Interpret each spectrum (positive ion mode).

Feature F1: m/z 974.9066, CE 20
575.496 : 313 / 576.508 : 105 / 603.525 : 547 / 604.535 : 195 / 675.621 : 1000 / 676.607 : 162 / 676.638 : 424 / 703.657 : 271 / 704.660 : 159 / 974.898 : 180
Composition C62H120NO6+; not identified further. A better scan would help confirm this. Retention time: 10.8 min.

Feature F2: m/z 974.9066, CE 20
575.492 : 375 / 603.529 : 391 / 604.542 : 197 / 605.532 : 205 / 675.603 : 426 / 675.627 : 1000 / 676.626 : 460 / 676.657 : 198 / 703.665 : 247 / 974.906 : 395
Composition C62H120NO6+; not identified further. A better scan would help confirm this. Estimated probability 0.96. Retention time: 10.8 min.
Fragment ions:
- m/z 974.906 precursor
- m/z 676.657 C44H86NO3+
- m/z 676.626 C43H82NO4+
- m/z 675.627 C44H83O4+
- m/z 604.542 C39H72O4+•
- m/z 575.492 C36H65NO4+•

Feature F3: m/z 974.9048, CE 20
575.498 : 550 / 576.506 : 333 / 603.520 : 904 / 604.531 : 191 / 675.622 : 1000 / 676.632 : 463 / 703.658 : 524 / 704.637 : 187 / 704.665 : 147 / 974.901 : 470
Composition C62H120NO6+; not identified further. A better scan would help confirm this. Estimated probability 0.96. Retention time: 10.8 min.
Fragment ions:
- m/z 974.901 precursor
- m/z 703.658 C46H87O4+
- m/z 604.531 C38H70NO4+
- m/z 603.520 C38H69NO4+•

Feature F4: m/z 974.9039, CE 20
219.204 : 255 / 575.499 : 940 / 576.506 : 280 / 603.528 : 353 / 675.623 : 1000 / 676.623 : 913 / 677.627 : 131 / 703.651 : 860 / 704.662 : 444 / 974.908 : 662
Composition C62H120NO6+; not identified further. A better scan would help confirm this. Retention time: 10.8 min.

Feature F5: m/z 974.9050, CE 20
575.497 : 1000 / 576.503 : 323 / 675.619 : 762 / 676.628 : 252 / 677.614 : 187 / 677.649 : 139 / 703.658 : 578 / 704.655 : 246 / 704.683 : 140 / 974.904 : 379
Composition C62H120NO6+; not identified further. Estimated probability 0.99. Retention time: 10.9 min.
Fragment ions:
- m/z 974.904 precursor
- m/z 704.655 C45H86NO4+
- m/z 703.658 C46H87O4+
- m/z 677.649 C44H85O4+
- m/z 676.628 C43H82NO4+
- m/z 675.619 C43H81NO4+•

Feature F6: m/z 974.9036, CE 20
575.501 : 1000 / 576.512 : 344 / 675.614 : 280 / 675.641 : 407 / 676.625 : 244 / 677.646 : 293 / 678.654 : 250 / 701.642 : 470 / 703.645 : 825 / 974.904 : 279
Tentative composition C62H120NO6+. Estimated probability 0.74. Retention time: 10.9 min.
Fragment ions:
- m/z 974.904 precursor
- m/z 703.645 C45H85NO4+•
- m/z 701.642 C46H85O4+
- m/z 677.646 C44H85O4+
- m/z 676.625 C43H82NO4+
- m/z 675.614 C43H81NO4+•
- m/z 576.512 C37H68O4+•
- m/z 575.501 C37H67O4+

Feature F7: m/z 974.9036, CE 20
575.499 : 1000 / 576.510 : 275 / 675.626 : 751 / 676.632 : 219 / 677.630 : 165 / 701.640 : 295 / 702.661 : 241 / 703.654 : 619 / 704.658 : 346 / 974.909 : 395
Composition C62H120NO6+; not identified further. Estimated probability 0.99. Retention time: 10.9 min.
Fragment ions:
- m/z 974.909 precursor
- m/z 704.658 C45H86NO4+
- m/z 702.661 C42H88NO6+
- m/z 701.640 C46H85O4+
- m/z 675.626 C44H83O4+
- m/z 576.510 C37H68O4+•

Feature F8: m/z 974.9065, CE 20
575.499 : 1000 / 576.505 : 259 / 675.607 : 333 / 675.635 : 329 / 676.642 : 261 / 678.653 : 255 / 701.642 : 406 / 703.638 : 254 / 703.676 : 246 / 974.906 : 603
Composition C62H120NO6+; not identified further. A better scan would help confirm this. Retention time: 10.9 min.

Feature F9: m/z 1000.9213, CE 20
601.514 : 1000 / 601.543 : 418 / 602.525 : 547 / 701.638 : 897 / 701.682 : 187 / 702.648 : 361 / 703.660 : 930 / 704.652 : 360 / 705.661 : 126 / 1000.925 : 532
Composition C64H122NO6+; not identified further. Estimated probability 1.00. Retention time: 11.0 min.
Fragment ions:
- m/z 1000.925 precursor
- m/z 704.652 C45H86NO4+
- m/z 703.660 C46H87O4+
- m/z 702.648 C46H86O4+•
- m/z 701.682 C47H89O3+
- m/z 602.525 C39H70O4+•

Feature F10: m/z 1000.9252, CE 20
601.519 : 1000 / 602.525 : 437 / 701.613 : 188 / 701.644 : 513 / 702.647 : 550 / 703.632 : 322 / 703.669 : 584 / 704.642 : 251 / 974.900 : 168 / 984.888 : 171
Tentative composition C64H122NO6+. Retention time: 11.0 min.

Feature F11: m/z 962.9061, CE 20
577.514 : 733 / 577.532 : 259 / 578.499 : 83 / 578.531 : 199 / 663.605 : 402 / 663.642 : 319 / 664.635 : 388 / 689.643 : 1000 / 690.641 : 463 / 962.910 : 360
Composition C61H120NO6+; not identified further. A better scan would help confirm this. Estimated probability 0.97. Retention time: 11.0 min.
Fragment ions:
- m/z 962.910 precursor
- m/z 690.641 C44H84NO4+
- m/z 689.643 C45H85O4+

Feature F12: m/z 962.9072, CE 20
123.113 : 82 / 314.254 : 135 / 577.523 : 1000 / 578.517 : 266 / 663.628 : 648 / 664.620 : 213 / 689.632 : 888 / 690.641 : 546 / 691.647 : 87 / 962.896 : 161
Composition C61H120NO6+; not identified further. Estimated probability 1.00. Retention time: 11.0 min.
Fragment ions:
- m/z 690.641 C44H84NO4+
- m/z 689.632 C44H83NO4+•
- m/z 664.620 C42H82NO4+
- m/z 663.628 C43H83O4+
- m/z 578.517 C36H68NO4+

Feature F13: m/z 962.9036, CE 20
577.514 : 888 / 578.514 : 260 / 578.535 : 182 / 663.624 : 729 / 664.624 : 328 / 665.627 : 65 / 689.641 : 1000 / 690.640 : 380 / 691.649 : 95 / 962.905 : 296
Composition C61H120NO6+; not identified further. A better scan would help confirm this. Estimated probability 0.94. Retention time: 11.0 min.
Fragment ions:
- m/z 962.905 precursor
- m/z 690.640 C44H84NO4+
- m/z 689.641 C45H85O4+
- m/z 578.514 C36H68NO4+

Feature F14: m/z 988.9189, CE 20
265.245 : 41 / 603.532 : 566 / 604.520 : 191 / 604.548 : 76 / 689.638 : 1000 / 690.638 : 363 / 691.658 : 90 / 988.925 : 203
Composition C63H122NO6+; not identified further. A better scan would help confirm this. Retention time: 11.0 min.

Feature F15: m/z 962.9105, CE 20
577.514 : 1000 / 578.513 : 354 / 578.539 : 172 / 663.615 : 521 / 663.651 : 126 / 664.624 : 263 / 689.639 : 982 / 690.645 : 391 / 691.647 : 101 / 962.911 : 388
Composition C61H120NO6+; not identified further. A better scan would help confirm this. Retention time: 11.0 min.

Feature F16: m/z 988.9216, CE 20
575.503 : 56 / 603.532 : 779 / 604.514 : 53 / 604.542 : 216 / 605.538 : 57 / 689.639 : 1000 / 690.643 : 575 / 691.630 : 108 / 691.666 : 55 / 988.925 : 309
Composition C63H122NO6+; not identified further. A better scan would help confirm this. Estimated probability 0.97. Retention time: 11.1 min.
Fragment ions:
- m/z 988.925 precursor
- m/z 690.643 C44H84NO4+
- m/z 604.542 C39H72O4+•
- m/z 603.532 C39H71O4+
- m/z 575.503 C37H67O4+

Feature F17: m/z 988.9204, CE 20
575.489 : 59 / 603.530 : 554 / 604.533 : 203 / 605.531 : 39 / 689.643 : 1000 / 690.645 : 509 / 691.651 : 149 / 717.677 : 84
Composition C63H122NO6+; not identified further. Retention time: 11.1 min.

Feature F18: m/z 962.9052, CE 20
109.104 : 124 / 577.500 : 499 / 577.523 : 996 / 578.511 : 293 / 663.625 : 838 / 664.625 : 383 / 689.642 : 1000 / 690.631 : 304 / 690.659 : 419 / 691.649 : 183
Composition C61H120NO6+; not identified further. Class: Glycerolipids. A better scan would help confirm this. Estimated probability 0.94. Retention time: 11.1 min.
Fragment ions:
- m/z 689.642 C45H85O4+
- m/z 663.625 C43H83O4+
- m/z 578.511 C36H68NO4+

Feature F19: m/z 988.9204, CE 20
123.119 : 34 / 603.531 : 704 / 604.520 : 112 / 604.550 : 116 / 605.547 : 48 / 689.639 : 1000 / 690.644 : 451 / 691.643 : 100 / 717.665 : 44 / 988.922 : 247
Composition C63H122NO6+; not identified further. Class: Glycerolipids. Estimated probability 1.00. Retention time: 11.1 min.
Fragment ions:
- m/z 988.922 precursor
- m/z 605.547 C39H73O4+
- m/z 604.550 C35H74NO6+
- m/z 603.531 C39H71O4+

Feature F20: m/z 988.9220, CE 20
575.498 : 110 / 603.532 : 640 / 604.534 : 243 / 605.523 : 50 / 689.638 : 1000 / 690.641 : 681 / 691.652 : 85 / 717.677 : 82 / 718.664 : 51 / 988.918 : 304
Composition C63H122NO6+; not identified further. Estimated probability 1.00. Retention time: 11.1 min.
Fragment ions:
- m/z 988.918 precursor
- m/z 717.677 C47H89O4+
- m/z 690.641 C44H84NO4+
- m/z 603.532 C39H71O4+

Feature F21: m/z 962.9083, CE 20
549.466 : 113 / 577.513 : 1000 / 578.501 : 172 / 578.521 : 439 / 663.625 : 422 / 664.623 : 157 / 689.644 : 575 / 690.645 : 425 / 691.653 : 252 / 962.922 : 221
Composition C61H120NO6+; not identified further. A better scan would help confirm this. Retention time: 11.1 min.

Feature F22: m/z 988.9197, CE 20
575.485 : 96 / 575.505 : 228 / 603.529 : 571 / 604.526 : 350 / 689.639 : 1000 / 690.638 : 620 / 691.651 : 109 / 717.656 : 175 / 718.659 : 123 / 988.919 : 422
Composition C63H122NO6+; not identified further. A better scan would help confirm this. Retention time: 11.1 min.

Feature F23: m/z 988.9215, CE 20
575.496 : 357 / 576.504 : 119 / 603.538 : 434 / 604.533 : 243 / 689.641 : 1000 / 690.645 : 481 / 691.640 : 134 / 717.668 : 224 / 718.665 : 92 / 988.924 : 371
Composition C63H122NO6+; not identified further. A better scan would help confirm this. Estimated probability 0.97. Retention time: 11.1 min.
Fragment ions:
- m/z 988.924 precursor
- m/z 717.668 C46H87NO4+•
- m/z 689.641 C45H85O4+
- m/z 604.533 C38H70NO4+
- m/z 603.538 C39H71O4+

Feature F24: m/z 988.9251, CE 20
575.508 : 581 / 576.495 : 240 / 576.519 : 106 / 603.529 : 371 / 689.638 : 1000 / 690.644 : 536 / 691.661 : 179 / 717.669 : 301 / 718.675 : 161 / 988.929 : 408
Composition C63H122NO6+; not identified further. A better scan would help confirm this. Retention time: 11.1 min.

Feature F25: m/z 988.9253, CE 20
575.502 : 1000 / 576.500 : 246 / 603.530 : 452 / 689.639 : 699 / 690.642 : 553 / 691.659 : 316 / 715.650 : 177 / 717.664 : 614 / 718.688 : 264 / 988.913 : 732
Composition C63H122NO6+; not identified further. A better scan would help confirm this. Estimated probability 0.97. Retention time: 11.2 min.
Fragment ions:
- m/z 717.664 C46H87NO4+•
- m/z 715.650 C46H85NO4+•
- m/z 691.659 C45H87O4+
- m/z 690.642 C44H84NO4+
- m/z 576.500 C36H66NO4+
- m/z 575.502 C37H67O4+

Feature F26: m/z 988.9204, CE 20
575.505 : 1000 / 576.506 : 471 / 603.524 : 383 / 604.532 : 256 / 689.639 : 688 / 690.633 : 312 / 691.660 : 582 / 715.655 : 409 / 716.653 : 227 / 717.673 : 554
Composition C63H122NO6+; not identified further. A better scan would help confirm this. Estimated probability 0.97. Retention time: 11.2 min.
Fragment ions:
- m/z 717.673 C47H89O4+
- m/z 716.653 C46H86NO4+
- m/z 691.660 C45H87O4+
- m/z 604.532 C38H70NO4+
- m/z 603.524 C38H69NO4+•
- m/z 575.505 C37H67O4+

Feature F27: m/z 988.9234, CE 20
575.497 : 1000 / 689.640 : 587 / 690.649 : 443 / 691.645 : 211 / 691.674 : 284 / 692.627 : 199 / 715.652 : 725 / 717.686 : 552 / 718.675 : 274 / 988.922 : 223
Composition C63H122NO6+; not identified further. Estimated probability 0.95. Retention time: 11.2 min.
Fragment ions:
- m/z 988.922 precursor
- m/z 718.675 C46H88NO4+
- m/z 715.652 C46H85NO4+•
- m/z 689.640 C45H85O4+

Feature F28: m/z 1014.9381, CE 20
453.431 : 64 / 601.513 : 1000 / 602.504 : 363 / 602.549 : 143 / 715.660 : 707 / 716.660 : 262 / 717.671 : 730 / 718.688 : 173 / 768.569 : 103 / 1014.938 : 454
Composition C65H124NO6+; not identified further. A better scan would help confirm this. Estimated probability 0.96. Retention time: 11.2 min.
Fragment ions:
- m/z 1014.938 precursor
- m/z 717.671 C47H89O4+
- m/z 715.660 C47H87O4+
- m/z 602.549 C39H72NO3+
- m/z 453.431 C29H57O3+

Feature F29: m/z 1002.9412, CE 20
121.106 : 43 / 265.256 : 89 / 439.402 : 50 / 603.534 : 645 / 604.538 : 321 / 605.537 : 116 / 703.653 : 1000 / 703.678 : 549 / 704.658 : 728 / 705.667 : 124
Composition C64H124NO6+; not identified further. A better scan would help confirm this. Retention time: 11.3 min.

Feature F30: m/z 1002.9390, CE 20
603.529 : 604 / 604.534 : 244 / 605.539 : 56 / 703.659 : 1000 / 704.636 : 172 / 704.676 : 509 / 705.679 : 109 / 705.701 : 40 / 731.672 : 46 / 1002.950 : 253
Composition C64H124NO6+; not identified further. A better scan would help confirm this. Estimated probability 0.92. Retention time: 11.4 min.
Fragment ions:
- m/z 1002.950 precursor
- m/z 704.636 C45H84O5+•
- m/z 703.659 C46H87O4+

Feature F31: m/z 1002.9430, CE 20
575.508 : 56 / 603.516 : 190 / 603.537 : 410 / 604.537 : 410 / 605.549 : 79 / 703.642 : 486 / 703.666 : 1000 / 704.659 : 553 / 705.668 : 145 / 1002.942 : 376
Composition C64H124NO6+; not identified further. A better scan would help confirm this. Retention time: 11.4 min.

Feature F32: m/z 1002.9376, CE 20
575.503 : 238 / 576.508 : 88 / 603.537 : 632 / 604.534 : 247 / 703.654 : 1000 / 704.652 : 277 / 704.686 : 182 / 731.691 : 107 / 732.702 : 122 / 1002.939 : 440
Composition C64H124NO6+; not identified further. Retention time: 11.4 min.

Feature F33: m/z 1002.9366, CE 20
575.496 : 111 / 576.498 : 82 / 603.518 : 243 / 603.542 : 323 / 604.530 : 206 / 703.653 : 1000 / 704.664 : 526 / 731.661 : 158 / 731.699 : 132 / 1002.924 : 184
Composition C64H124NO6+; not identified further. A better scan would help confirm this. Retention time: 11.4 min.

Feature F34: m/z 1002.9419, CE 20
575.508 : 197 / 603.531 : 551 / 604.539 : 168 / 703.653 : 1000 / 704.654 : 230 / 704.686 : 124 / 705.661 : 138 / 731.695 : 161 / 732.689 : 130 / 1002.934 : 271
Composition C64H124NO6+; not identified further. Retention time: 11.4 min.

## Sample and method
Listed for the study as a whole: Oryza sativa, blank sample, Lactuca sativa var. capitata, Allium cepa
MS platform: Waters Xevo G2 Q-Tof
Run details: tissue: fruit storage parenchyma(fruit flesh); organism: Persea americana
Study: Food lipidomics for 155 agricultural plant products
